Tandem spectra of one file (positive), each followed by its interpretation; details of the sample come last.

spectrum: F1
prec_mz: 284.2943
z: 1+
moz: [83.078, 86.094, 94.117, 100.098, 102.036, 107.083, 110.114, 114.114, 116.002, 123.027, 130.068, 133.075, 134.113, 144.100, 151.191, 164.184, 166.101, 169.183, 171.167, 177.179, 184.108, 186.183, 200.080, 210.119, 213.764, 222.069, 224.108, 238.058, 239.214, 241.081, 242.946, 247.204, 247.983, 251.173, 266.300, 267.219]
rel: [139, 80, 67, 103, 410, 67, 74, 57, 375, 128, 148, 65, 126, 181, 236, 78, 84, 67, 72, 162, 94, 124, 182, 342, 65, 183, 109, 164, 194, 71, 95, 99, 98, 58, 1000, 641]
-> Ion formula probably C18H38NO+. Much of the strong signal is not assigned to this ion. RT 676 s.

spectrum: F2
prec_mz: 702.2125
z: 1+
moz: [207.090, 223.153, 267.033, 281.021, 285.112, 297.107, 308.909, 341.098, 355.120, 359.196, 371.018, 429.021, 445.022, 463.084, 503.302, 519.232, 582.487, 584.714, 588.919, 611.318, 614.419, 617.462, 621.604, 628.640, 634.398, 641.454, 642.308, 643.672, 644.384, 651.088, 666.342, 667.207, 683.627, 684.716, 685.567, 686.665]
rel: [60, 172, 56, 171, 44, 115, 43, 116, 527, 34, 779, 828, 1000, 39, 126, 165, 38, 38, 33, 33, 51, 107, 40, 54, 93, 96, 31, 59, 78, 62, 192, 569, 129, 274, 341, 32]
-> Likely siloxane background ion. A better scan would help confirm this. RT 719 s.

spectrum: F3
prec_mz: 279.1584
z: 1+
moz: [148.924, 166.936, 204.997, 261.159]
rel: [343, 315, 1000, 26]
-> Ion formula probably C16H23O4+. Much of the strong signal is not assigned to this ion. RT 699 s.

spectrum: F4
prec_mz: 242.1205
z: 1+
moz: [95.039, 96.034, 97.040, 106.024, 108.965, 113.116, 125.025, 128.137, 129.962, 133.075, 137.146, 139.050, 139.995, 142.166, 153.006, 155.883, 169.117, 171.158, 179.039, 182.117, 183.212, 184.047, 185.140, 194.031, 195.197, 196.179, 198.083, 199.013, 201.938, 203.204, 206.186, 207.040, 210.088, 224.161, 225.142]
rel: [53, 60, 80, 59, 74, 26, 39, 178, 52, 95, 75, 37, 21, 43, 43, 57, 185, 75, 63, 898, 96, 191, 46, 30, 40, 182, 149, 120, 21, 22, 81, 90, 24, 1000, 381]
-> Ion formula probably C12H20NO2S+. A better scan would help confirm this. Much of the strong signal is not assigned to this ion. RT 696 s.

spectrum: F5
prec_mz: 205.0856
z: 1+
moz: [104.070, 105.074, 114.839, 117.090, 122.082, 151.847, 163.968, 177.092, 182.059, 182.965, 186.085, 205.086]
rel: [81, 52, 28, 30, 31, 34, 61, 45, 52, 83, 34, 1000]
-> The ion is C12H13O3+. A better scan would help confirm this. RT 669 s.

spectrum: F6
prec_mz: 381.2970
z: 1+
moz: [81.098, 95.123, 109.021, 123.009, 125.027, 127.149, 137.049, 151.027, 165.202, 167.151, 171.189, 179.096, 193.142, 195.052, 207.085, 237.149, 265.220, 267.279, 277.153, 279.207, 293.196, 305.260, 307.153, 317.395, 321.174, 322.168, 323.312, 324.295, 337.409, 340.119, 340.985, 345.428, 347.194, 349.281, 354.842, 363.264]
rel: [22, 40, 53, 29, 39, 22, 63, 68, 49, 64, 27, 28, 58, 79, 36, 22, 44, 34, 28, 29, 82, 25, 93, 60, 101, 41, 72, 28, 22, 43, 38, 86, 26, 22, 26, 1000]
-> Ion formula probably C21H42NaO4+. A better scan would help confirm this. Much of the strong signal is not assigned to this ion. RT 702 s.

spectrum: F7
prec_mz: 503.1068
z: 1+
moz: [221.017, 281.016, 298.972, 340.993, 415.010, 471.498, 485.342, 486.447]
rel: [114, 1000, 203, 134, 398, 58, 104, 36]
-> Likely siloxane background ion. A better scan would help confirm this. RT 671 s.

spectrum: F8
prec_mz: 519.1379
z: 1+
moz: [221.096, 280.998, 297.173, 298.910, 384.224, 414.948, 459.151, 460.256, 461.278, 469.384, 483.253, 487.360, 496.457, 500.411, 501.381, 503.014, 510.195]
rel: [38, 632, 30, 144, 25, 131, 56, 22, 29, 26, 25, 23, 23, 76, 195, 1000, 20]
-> Likely siloxane background ion. A better scan would help confirm this. RT 674 s.

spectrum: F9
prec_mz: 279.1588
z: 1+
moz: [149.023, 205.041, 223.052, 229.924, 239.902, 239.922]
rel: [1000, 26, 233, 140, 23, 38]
assignment: ["C8H5O3+", null, null, null, null, null]
-> C16H23O4+; most likely C16H22O4 as [M+H]+. No structure assigned. A better scan would help confirm this. RT 728 s.
Structure candidates for C16H22O4 [M+H]+, most likely first: Dibutyl phthalate, CCCCOC(=O)c1ccccc1C(=O)OCCCC 0.42 | Diisobutyl phthalate, CC(C)COC(=O)c1ccccc1C(=O)OCC(C)C 0.05 | MEHP, CCCCC(CC)COC(=O)c1ccccc1C(=O)O 0.04 | Octyl hydrogen phthalate, CCCCCCCCOC(=O)c1ccccc1C(=O)O 0.03 | not listed 0.46

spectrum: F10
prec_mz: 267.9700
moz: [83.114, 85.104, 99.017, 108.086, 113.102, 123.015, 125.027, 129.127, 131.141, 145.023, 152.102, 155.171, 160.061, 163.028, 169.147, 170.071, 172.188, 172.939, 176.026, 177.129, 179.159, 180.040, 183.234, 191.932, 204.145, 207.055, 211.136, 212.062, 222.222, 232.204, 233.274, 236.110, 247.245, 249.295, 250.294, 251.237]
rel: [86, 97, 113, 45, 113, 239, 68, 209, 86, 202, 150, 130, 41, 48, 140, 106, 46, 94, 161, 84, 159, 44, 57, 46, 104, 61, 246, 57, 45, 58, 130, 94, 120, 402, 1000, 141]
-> Likely inorganic or metal-containing ion. A better scan would help confirm this. RT 689 s.

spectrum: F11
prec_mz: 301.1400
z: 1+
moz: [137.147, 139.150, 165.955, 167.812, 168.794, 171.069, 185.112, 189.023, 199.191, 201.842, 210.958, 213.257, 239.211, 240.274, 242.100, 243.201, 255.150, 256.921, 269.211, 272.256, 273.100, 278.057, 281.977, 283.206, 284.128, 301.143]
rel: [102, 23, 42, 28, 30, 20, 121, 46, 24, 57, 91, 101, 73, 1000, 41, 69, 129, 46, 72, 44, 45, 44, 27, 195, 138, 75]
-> Ion formula probably C16H22NaO4+. A better scan would help confirm this. Much of the strong signal is not assigned to this ion. RT 668 s.

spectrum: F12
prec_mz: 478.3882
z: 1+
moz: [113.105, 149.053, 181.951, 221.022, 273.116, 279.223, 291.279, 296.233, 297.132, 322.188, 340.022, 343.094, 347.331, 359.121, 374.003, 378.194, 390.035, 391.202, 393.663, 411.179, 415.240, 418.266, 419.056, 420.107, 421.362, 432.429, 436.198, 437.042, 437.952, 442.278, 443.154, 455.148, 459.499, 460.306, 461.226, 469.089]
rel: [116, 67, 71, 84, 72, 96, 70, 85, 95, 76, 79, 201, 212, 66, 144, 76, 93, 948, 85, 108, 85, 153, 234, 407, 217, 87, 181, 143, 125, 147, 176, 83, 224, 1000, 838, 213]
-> Ion formula probably C29H52NO4+. Much of the strong signal is not assigned to this ion. RT 691 s.

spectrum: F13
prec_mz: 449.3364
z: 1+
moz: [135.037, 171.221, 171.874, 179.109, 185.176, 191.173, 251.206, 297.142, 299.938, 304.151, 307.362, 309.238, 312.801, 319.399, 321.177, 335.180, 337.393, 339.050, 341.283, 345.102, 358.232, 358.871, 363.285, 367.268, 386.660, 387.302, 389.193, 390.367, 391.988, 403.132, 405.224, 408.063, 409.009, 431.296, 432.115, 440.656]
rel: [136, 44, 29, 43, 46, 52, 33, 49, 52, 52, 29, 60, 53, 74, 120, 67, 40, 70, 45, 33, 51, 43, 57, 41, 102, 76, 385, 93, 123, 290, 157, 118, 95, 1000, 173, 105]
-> The ion is C26H45N2O4+. A better scan would help confirm this. Much of the strong signal is not assigned to this ion. RT 699 s.

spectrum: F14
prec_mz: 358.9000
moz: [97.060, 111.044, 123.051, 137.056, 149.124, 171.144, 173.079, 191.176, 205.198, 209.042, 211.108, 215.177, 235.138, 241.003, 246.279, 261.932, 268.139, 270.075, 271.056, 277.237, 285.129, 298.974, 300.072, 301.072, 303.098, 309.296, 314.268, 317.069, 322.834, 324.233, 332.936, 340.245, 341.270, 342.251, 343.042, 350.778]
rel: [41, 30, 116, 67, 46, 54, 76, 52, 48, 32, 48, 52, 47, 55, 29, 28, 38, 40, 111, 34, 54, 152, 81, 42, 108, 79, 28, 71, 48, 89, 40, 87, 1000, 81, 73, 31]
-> Likely inorganic or metal-containing ion. A better scan would help confirm this. RT 697 s.

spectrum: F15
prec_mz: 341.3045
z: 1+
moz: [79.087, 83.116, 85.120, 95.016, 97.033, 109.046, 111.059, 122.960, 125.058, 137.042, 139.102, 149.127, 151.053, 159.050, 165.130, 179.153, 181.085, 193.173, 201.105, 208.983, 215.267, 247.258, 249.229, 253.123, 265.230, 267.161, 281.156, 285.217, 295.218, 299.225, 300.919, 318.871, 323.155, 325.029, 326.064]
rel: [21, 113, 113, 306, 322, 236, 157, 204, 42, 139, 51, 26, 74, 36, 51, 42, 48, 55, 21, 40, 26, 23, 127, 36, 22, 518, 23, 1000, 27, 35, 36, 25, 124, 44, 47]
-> Ion formula probably C21H41O3+. A better scan would help confirm this. Much of the strong signal is not assigned to this ion. RT 707 s.

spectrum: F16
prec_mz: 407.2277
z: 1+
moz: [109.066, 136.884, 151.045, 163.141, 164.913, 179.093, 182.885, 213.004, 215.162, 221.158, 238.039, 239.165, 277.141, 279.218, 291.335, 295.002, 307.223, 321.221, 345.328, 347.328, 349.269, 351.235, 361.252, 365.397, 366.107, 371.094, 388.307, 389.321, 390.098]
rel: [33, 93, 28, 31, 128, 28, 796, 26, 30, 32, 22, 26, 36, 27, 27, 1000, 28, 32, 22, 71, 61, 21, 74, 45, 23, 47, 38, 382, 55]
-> Ion formula probably C20H39O4S2+. A better scan would help confirm this. Much of the strong signal is not assigned to this ion. RT 685 s.

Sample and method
MS platform: LTQ Velos ETD
Method: LC-MS/MS lipidomics positive mode
Run type: pooled QC
Title: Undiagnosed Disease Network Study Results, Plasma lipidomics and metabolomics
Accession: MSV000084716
